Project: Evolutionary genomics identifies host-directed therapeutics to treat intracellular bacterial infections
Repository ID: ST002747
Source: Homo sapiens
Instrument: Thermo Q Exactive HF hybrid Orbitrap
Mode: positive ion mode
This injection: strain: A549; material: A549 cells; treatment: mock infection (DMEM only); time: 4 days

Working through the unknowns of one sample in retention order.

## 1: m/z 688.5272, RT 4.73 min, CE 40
184.0736,1000 <C5H15NO4P+>
547.4734,631 <C35H63O4+>
86.0972,287 <C5H12N+>
125.0002,188 <C2H6O4P+>
81.0707,187 <C6H9+>
69.0708,161 <C5H9+>
67.0551,149 <C5H7+>
55.0551,137 <C4H7+>
95.0863,122 <C7H11+>
121.1016,105 <C9H13+>
83.0863,95 <C6H11+>
93.0706,85 <C7H9+>
79.0550,77 <C6H7+>
311.2584,73
135.1172,70 <C10H15+>
60.0817,63 <C3H10N+>
97.1019,61 <C7H13+>
109.1018,43 <C8H13+>
107.0862,42 <C8H11+>
111.0810,40 <C7H11O+>
57.0708,40
280.2636,35
98.9847,29
71.0737,26
237.2211,22
688.5292,22 <precursor>
Interpretation: Likely the lipid PC O-30:2 (C38H74NO7P, [M+H]+). The spectrum may be mixed.

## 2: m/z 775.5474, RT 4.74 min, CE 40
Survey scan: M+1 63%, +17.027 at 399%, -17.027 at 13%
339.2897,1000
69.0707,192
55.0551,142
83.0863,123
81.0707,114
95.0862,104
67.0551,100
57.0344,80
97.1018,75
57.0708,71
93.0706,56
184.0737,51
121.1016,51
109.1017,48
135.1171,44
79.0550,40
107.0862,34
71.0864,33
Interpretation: Best ion formula, uncertain: C42H80O10P+.

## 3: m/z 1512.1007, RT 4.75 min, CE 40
184.0734,1000 <C5H15NO4P+>
125.0001,216 <C2H6O4P+>
757.5573,188
756.5543,181
185.0768,66
104.1075,22
Interpretation: Lipid PC 34:3 (C42H78NO8P, [2M+H]+); chains and positions are not fixed. This ion alone may not settle the call.

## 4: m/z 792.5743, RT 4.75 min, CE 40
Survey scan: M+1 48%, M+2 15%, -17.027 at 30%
184.0736,1000 <C5H15NO4P+>
86.0972,302
340.2934,220
125.0002,189 <C2H6O4P+>
339.2900,161
341.2962,135
69.0708,77 <C5H9+>
60.0817,56
83.0863,52 <C6H11+>
81.0707,45 <C6H9+>
95.0862,44 <C7H11+>
67.0551,42 <C5H7+>
57.0345,38
57.0707,37
97.1020,31
71.0738,30
98.9847,28
121.1016,21
93.0706,20
Interpretation: Best ion formula, uncertain: C42H83NO10P+. This ion alone may not settle the call.

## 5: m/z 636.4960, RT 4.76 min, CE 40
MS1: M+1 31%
184.0736,1000 <C5H15NO4P+>
104.1076,934 <C5H14NO+>
86.0972,546 <C5H12N+>
125.0002,338 <C2H6O4P+>
636.4973,321 <precursor>
60.0817,192 <C3H10N+>
71.0738,78
618.4863,58
98.9849,54 <H4O4P+>
57.0707,21
Interpretation: Tentatively the lipid LPC 26:0 (C34H70NO7P, [M+H]+).

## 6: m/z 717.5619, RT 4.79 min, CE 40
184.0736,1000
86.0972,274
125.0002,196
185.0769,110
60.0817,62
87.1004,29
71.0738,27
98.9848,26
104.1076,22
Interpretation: Lipid PC O-32:2 (C40H78NO7P, [M+H]+); chains and positions are not fixed. What was isolated is the M+1 isotope of that ion.

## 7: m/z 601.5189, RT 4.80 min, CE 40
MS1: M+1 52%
601.5203,1000 <precursor>
67.0551,738 <C5H7+>
313.2738,730
81.0707,714 <C6H9+>
95.0862,703 <C7H11+>
57.0708,601 <C4H9+>
93.0706,564 <C7H9+>
79.0550,519 <C6H7+>
71.0864,373 <C5H11+>
55.0551,364 <C4H7+>
69.0707,357 <C5H9+>
91.0549,314 <C7H7+>
83.0863,260 <C6H11+>
109.1017,259 <C8H13+>
107.0861,232 <C8H11+>
121.1016,193 <C9H13+>
85.1020,191 <C6H13+>
339.2896,189
97.1017,159 <C7H13+>
135.1170,137 <C10H15+>
105.0704,117 <C8H9+>
97.0655,115 <C6H9O+>
123.1170,107 <C9H15+>
119.0860,92 <C9H11+>
341.3065,90 <C21H41O3+>
53.0395,84 <C4H5+>
95.0500,73 <C6H7O+>
205.1951,69
Interpretation: Ion C39H69O4+, likely [M+H-H2O]+ of C39H70O5; structure open. Class: Glycerolipids.

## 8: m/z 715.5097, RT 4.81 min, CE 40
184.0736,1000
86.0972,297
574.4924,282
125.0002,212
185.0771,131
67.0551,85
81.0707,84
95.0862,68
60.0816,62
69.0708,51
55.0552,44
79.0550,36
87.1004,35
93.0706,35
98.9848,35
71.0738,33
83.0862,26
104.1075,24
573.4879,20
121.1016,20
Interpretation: Best ion formula, uncertain: C39H73NO8P+. What was isolated is the M+1 isotope of that ion. The spectrum may be mixed.

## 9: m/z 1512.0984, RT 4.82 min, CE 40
184.0735,1000 <C5H15NO4P+>
756.5544,269
125.0001,205 <C2H6O4P+>
1512.1019,115 <precursor>
730.5386,35
782.5709,35
104.1076,21
Interpretation: Lipid PC 34:3 (C42H78NO8P, [2M+H]+); chains and positions are not fixed. This ion alone may not settle the call.

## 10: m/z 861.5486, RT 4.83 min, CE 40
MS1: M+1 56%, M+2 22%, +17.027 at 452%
601.5198,1000
313.2737,357
67.0551,288 <C5H7+>
95.0862,278 <C7H11+>
93.0705,274 <C7H9+>
81.0706,267 <C6H9+>
79.0550,240 <C6H7+>
71.0863,218 <C5H11+>
341.3052,186
91.0549,146 <C7H7+>
69.0707,126 <C5H9+>
107.0860,120 <C8H11+>
85.1019,114 <C6H13+>
109.1017,103 <C8H13+>
83.0863,98 <C6H11+>
121.1016,90 <C9H13+>
105.0703,60 <C8H9+>
97.1019,53 <C7H13+>
131.0858,50 <C10H11+>
135.1171,47 <C10H15+>
97.0653,43 <C6H9O+>
123.1172,36
95.0498,35
98.9848,35
271.2423,33
301.7959,32
119.0860,32
159.1169,30
Interpretation: The ion is C45H82O13P+. Class: Glycerophospholipids.

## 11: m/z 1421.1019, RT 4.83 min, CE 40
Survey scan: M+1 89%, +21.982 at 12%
184.0735,1000
125.0001,189 <C2H6O4P+>
718.5396,104
1421.1085,76 <precursor>
703.5752,68
98.9848,47 <H4O4P+>
104.1076,26
185.0767,23
901.6083,21
Interpretation: Best ion formula, uncertain: C78H156N3O14P2+.

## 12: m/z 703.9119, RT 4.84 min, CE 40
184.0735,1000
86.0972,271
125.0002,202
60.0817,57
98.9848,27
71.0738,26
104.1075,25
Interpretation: Small ions: 86.0972 C5H12N+, 60.0817 C3H10N+. No confident formula. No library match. The spectrum may be mixed.

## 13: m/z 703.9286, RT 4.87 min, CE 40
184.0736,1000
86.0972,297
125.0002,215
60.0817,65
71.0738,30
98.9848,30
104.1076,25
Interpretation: Small ions: 86.0972 C5H12N+, 60.0817 C3H10N+. No confident formula. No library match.

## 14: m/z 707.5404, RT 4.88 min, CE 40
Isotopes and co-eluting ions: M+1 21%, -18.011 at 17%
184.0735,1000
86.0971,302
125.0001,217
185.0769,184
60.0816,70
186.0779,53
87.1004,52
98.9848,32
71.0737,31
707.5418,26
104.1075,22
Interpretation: Lipid PC 30:0 (C38H76NO8P, [M+H]+); chains and positions are not fixed. What was isolated is the M+1 isotope of that ion.

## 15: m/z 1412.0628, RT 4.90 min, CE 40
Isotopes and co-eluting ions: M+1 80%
184.0733,1000 <C9H12O4+•>
706.5380,298
125.0000,235 <C2H6O4P+>
1412.0715,145 <precursor>
98.9847,60 <H4O4P+>
104.1074,24
185.0765,21
Interpretation: Best ion formula, uncertain: C76H153N2O16P2+.

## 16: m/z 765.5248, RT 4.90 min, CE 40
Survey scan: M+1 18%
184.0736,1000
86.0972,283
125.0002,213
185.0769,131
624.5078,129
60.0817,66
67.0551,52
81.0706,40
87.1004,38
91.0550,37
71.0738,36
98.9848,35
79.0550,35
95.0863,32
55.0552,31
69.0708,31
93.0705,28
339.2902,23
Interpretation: Best ion formula, uncertain: C43H75NO8P+. Class: Glycerophospholipids. What was isolated is the M+1 isotope of that ion.

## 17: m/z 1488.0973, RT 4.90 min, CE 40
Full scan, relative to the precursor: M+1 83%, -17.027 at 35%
184.0733,1000 <C9H12O4+•>
125.0000,207 <C2H6O4P+>
782.5695,171
706.5383,156
1488.1013,130 <precursor>
104.1075,20
Interpretation: Best ion formula, uncertain: C82H157N2O16P2+.

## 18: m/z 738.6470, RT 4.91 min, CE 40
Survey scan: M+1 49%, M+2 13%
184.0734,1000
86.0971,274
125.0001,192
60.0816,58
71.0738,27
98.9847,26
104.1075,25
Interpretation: Small ions: 86.0971 C5H12N+, 60.0816 C3H10N+. No confident formula. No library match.

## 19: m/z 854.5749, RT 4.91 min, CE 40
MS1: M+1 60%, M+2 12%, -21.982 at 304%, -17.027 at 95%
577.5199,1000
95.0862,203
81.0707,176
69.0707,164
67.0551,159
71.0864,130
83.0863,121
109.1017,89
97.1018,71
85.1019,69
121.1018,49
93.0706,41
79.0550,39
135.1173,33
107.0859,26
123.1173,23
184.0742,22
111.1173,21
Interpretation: The ion is C43H85NO13P+.
